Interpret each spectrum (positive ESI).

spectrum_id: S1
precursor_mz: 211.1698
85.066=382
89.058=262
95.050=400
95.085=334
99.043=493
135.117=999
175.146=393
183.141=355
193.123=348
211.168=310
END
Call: Composition C13H23O2+; not identified further. Observed at 174 s.

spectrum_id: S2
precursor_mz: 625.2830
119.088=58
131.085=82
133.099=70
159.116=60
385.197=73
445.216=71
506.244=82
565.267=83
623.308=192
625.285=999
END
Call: Tentative composition C29H46NaO13+. Observed at 217 s.

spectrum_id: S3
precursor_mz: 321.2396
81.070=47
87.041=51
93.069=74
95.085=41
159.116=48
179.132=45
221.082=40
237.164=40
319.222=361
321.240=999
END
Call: Composition C18H34NaO3+; not identified further. Another ion of the same compound would help confirm this. Observed at 265 s.

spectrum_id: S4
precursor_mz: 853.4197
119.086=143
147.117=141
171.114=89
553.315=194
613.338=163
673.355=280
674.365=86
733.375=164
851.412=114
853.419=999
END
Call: Losses from the precursor: C6H12O6 to 673.355. Low-mass fragments fit 147.117 C11H15+, 119.086 C9H11+. Observed at 266 s.

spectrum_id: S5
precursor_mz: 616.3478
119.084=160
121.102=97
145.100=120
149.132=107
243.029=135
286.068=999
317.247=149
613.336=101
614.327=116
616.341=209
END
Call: Tentative composition C27H55NO12P+. This scan alone may not settle the call. Confidence 0.63. Observed at 260 s.
Structure candidates for C27H54NO12P [M+H]+, most likely first: CCCCCCCCCCCCCCCC(=O)OCC(O)COP(=O)(O)OCCNCC1(O)OCC(O)C(O)C1O (0.19); CCCCCCCCCCCCCCCC(=O)OC(CO)COP(=O)(O)OCCNCC1(O)OCC(O)C(O)C1O (0.06); none of these (0.75)
Assigned peaks: 616.341: C27H55NO12P+ precursor; 317.247: C21H33O2+; 286.068: C8H17NO8P+; 243.029: C13H7O5+; 149.132: C11H17+; 145.100: C11H13+; 121.102: C9H13+; 119.084: C9H11+

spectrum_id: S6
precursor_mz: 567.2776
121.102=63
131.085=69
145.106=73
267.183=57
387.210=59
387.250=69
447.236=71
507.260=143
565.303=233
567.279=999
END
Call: Tentative composition C27H44NaO11+. Observed at 237 s.

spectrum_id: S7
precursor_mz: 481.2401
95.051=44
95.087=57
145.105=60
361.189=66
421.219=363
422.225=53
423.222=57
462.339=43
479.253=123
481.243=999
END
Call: Losses from the precursor: C2H4O2 to 421.219. Observed at 230 s.

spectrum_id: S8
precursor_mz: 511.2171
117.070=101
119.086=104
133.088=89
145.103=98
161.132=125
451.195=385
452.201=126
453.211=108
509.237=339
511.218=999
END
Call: Losses from the precursor: C2H4O2 to 451.195. Low-mass fragments fit 161.132 C12H17+, 119.086 C9H11+, 117.070 C9H9+. Observed at 194 s.

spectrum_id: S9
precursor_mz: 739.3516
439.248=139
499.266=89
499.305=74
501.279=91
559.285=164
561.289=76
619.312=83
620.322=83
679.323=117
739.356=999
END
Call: Tentative composition C35H56NaO15+. Confidence 0.57. Observed at 240 s.
Assigned peaks: 739.356: C35H56NaO15+ precursor; 620.322: C33H48O11+•; 559.285: C29H44NaO9+; 501.279: C27H42NaO7+; 499.266: C27H40NaO7+

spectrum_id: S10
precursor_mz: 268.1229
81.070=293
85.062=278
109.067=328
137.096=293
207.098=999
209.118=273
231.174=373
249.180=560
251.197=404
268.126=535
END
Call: Low-mass fragments fit 137.096 C9H13O+, 81.070 C6H9+. Observed at 168 s.

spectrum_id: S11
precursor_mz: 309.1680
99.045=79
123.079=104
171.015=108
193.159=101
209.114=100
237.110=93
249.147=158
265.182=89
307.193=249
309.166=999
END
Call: Losses from the precursor: C2H4O2 to 249.147. Observed at 212 s.

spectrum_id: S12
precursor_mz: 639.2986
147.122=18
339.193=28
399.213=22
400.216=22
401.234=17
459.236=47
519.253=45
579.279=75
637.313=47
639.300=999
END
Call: Tentative composition C30H48NaO13+. Confidence 0.78. Observed at 222 s.
Assigned peaks: 639.300: C30H48NaO13+ precursor; 519.253: C26H40NaO9+; 459.236: C24H36NaO7+; 401.234: C24H33O5+; 399.213: C22H32NaO5+

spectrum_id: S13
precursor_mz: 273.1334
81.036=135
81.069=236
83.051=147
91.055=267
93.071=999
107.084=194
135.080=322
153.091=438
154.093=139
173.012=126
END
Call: Tentative composition C13H21O6+. Confidence 0.89. Observed at 171 s.
Assigned peaks: 153.091: C9H13O2+; 135.080: C9H11O+; 93.071: C7H9+; 81.069: C6H9+

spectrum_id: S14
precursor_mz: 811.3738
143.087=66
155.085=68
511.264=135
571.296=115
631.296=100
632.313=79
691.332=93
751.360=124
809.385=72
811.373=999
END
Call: Low-mass fragments fit 155.085 C12H11+. Observed at 241 s.

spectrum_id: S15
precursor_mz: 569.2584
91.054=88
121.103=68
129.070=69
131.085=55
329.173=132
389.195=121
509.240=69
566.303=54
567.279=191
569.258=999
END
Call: Tentative composition C28H41O12+. Confidence 0.79. Observed at 210 s.
Assigned peaks: 569.258: C28H41O12+ precursor; 509.240: C26H37O10+; 389.195: C22H29O6+; 329.173: C20H25O4+; 131.085: C10H11+; 129.070: C10H9+; 91.054: C7H7+

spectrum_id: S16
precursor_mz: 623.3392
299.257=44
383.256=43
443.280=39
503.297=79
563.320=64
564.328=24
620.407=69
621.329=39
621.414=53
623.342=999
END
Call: Tentative composition C31H52NaO11+. Confidence 0.54. Observed at 275 s.
Assigned peaks: 623.342: C31H52NaO11+ precursor; 563.320: C29H48NaO9+; 383.256: C23H36NaO3+; 299.257: C18H35O3+

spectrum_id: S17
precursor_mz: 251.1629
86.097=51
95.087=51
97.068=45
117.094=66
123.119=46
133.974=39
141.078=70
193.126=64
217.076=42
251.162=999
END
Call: Low-mass fragments fit 86.097 C5H12N+. Observed at 170 s.

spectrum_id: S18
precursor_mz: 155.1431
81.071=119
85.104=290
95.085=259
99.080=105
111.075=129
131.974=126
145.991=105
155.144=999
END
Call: Tentative composition C10H19O+. This spectrum alone may not be enough to confirm it. Observed at 184 s.

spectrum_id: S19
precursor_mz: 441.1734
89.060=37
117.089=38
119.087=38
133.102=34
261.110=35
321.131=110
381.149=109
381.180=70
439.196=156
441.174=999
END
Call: Tentative composition C19H30NaO10+. Observed at 181 s.

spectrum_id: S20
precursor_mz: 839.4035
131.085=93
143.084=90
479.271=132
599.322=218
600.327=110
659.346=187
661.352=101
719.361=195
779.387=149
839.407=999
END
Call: Tentative composition C40H64NaO17+. Confidence 0.57. Observed at 254 s.
Assigned peaks: 839.407: C40H64NaO17+ precursor; 779.387: C40H59O15+; 661.352: C34H54NaO11+; 600.327: C32H49NaO9+•; 143.084: C11H11+; 131.085: C10H11+

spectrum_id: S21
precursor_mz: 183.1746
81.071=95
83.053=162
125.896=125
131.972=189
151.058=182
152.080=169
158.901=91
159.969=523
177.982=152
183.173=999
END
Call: Low-mass fragments fit 81.071 C6H9+. Observed at 223 s.

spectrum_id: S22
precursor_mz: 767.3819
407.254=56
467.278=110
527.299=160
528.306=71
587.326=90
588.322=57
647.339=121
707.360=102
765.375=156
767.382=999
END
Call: Losses from the precursor: C2H4O2 to 707.360. Observed at 261 s.

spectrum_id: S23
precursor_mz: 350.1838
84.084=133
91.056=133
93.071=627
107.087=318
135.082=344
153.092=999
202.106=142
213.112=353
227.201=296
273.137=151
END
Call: Low-mass fragments fit 153.092 C9H13O2+, 93.071 C7H9+. Observed at 171 s.

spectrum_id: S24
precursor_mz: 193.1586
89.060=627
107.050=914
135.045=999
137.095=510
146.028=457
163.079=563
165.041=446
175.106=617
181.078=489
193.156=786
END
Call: Losses from the precursor: C4H8 to 137.095. Observed at 177 s.

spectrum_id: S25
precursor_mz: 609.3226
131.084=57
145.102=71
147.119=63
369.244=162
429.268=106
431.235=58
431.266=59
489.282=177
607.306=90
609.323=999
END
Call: Not annotated. Observed at 254 s.

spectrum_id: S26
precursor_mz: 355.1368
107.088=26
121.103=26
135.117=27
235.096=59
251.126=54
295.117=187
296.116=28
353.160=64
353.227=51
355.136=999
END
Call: Tentative composition C15H24NaO8+. Confidence 0.54. Observed at 171 s.
Assigned peaks: 355.136: C15H24NaO8+ precursor; 235.096: C13H15O4+; 135.117: C10H15+

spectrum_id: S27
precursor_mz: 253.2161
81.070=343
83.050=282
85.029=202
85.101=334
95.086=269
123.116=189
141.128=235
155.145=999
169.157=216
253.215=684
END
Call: Tentative composition C16H29O2+. Observed at 258 s.

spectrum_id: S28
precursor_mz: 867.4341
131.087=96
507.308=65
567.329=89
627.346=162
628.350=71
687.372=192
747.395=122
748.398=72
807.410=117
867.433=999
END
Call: Tentative composition C42H68NaO17+. Confidence 0.83. Observed at 276 s.
Assigned peaks: 867.433: C42H68NaO17+ precursor; 807.410: C40H64NaO15+; 687.372: C36H56NaO11+; 627.346: C34H52NaO9+; 567.329: C32H48NaO7+; 507.308: C30H44NaO5+

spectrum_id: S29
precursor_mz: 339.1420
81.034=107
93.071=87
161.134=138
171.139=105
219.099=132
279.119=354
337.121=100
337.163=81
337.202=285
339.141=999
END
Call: Losses from the precursor: C2H4O2 to 279.119. Low-mass fragments fit 93.071 C7H9+, 81.034 C5H5O+. Observed at 167 s.

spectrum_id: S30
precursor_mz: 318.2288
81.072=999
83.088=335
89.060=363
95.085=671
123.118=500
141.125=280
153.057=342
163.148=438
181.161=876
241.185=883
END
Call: Tentative composition C16H32NO5+. Another ion of the same compound would help confirm this. Much of the strong signal is not assigned to this ion. Observed at 225 s.

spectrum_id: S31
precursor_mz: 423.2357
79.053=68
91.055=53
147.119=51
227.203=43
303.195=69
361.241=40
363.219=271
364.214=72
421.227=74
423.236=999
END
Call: Low-mass fragments fit 91.055 C7H7+. Observed at 244 s.

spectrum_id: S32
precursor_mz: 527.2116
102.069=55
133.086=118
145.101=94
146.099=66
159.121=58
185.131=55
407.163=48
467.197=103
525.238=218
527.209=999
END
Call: Low-mass fragments fit 145.101 C11H13+, 133.086 C6H13O3+. Observed at 190 s.

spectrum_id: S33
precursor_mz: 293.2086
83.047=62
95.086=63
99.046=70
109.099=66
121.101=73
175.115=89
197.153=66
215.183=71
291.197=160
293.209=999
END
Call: Low-mass fragments fit 95.086 C7H11+. Observed at 217 s.

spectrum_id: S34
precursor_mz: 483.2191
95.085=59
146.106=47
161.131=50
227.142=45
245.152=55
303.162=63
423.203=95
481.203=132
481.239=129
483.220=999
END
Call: Low-mass fragments fit 95.085 C7H11+. Observed at 197 s.

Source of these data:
MS platform: maXis
Study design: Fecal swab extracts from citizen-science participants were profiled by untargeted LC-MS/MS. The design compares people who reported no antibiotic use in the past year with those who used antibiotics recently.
Sample: run type: blank; method: RP C18 LC-MS/MS positive, maXis qTOF
Dataset: AMG 500 antibiotics 09222016
Tags: Fecal, American Gut, antibiotic
